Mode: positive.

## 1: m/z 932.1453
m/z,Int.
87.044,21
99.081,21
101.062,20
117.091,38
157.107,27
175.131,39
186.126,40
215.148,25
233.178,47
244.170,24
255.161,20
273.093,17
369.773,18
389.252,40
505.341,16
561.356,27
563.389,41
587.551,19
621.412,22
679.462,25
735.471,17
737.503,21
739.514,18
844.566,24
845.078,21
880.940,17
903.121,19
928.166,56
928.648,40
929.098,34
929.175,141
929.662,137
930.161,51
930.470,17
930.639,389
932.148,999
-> Small ions: 99.081 C6H11O+, 87.044 C4H7O2+. Formula: undetermined. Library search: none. Observed at 9.5 min.

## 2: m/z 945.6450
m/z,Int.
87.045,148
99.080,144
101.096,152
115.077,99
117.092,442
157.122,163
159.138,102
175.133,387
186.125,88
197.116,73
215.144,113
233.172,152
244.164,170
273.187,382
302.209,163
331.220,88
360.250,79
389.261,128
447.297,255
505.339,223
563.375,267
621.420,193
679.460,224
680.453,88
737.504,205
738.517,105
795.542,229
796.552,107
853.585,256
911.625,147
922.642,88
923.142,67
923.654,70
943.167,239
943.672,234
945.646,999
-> Small ions: 159.138 C9H19O2+, 157.122 C9H17O2+, 117.092 C6H13O2+, 87.045 C4H7O2+. Formula: undetermined. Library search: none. Observed at 9.8 min.

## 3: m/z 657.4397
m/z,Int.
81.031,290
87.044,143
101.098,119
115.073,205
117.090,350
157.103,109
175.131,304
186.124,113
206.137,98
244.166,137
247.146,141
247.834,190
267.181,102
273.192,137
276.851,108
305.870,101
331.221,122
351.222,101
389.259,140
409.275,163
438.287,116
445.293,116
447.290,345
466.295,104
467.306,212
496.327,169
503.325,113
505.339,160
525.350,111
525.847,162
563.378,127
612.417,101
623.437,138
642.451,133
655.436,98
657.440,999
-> Losses from the precursor: CH3NO to 612.417. Small ions: 87.044 C4H7O2+. Formula: undetermined. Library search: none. Observed at 10.0 min.

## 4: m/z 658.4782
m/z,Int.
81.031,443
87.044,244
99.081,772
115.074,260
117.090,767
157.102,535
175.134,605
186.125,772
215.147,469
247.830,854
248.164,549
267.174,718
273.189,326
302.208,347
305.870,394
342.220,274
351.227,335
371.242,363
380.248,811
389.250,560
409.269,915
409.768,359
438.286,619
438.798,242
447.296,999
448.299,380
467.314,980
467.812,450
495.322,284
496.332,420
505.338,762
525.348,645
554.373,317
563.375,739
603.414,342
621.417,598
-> Small ions: 157.102 C12H13+, 99.081 C6H11O+, 87.044 C4H7O2+. Formula: undetermined. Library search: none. Observed at 10.0 min.

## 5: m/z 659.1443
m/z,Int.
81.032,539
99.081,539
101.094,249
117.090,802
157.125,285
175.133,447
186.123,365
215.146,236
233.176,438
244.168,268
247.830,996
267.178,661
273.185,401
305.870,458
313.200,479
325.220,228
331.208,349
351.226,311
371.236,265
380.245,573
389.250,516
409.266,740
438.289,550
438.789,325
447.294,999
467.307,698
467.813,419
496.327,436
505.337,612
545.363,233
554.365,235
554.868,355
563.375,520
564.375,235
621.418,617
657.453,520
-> Small ions: 99.081 C6H11O+. Formula: undetermined. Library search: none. Observed at 10.0 min.

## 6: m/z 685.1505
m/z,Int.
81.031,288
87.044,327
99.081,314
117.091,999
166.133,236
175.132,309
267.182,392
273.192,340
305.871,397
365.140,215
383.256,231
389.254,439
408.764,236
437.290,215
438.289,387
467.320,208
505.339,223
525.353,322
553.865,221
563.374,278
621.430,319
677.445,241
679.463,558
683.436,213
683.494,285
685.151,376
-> Small ions: 99.081 C6H11O+, 87.044 C4H7O2+. Formula: undetermined. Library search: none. Observed at 10.2 min.

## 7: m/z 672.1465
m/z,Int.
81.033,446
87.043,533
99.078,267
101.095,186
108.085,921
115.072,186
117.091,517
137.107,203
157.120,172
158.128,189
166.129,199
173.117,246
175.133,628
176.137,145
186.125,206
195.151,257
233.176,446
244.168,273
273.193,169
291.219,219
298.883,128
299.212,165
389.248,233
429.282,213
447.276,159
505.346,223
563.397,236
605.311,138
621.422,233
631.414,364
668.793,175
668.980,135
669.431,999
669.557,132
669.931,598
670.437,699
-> Small ions: 173.117 C9H17O3+, 158.128 C7H16N3O+, 137.107 C8H13N2+, 87.043 C4H7O2+. Formula: undetermined. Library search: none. Observed at 10.3 min.

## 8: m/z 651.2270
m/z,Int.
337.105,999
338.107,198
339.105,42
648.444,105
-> Tentative formulas, best first: C31H39O15+ (score 0.52, explains 53%). If right, neutral C31H38O15, [M+H]+. Assuming C31H39O15+: peaks explained: 339.105 C16H19O8+, 337.105 C20H17O5+. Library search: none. Observed at 10.4 min.

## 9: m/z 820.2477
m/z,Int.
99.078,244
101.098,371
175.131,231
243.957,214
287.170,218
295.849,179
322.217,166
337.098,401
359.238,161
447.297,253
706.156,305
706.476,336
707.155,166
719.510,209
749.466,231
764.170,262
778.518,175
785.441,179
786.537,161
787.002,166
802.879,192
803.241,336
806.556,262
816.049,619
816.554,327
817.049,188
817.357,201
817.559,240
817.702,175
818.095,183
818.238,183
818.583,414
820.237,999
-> Ion formula probably C34H46NO22+. A better scan would help confirm this. Observed at 10.7 min.

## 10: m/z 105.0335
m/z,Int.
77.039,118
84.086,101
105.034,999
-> The ion is C7H5O+. A better scan would help confirm this. Observed at 11.3 min.
Fragment ions: 105.034 = C7H5O+ (precursor) | 77.039 = C6H5+ loss of CO

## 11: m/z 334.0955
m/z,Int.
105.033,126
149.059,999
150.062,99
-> Tentative formulas, best first: C13H20NO7S+ (score 0.18, explains 42%). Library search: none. Observed at 11.8 min.

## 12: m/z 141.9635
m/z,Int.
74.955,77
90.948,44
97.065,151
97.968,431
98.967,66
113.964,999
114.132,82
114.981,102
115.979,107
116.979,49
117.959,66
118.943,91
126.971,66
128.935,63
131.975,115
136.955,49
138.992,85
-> Likely inorganic or metal-containing ion. Observed at 12.4 min.

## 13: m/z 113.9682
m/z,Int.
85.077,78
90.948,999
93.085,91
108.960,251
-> Likely inorganic or metal-containing ion. Observed at 12.6 min.

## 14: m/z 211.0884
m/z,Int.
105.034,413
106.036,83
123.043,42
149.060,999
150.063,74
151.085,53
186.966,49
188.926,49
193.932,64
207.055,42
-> Tentative formulas, best first: C11H16O2P+ (score 0.09, explains 43%). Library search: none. Observed at 12.8 min.

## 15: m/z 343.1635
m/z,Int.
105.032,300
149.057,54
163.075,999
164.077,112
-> C19H23N2O4+; most likely C19H22N2O4 as [M+H]+. No structure assigned. A better scan would help confirm this. Observed at 12.8 min.
Fragment ions: 163.075 = C10H11O2+

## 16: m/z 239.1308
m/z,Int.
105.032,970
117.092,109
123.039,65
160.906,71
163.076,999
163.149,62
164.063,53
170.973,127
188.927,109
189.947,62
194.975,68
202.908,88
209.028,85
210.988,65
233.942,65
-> Small ions: 163.149 C12H19+, 117.092 C6H13O2+. Formula: undetermined. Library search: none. Observed at 12.9 min.

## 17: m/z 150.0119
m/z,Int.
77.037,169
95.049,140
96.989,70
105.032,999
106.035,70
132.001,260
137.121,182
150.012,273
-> Losses from the precursor: H2O to 132.001. Tentative formulas, best first: C6H4N3S+ (score 0.15, explains 31%). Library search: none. Observed at 12.9 min.

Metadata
Organism: Homo sapiens
Instrument: maXis
Preparation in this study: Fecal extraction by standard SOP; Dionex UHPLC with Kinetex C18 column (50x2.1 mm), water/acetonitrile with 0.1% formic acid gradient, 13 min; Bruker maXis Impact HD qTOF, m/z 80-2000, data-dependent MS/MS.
This injection: material: feces
Project: Danone fermentation study
Keywords: fecal, fermentation, fermented foods
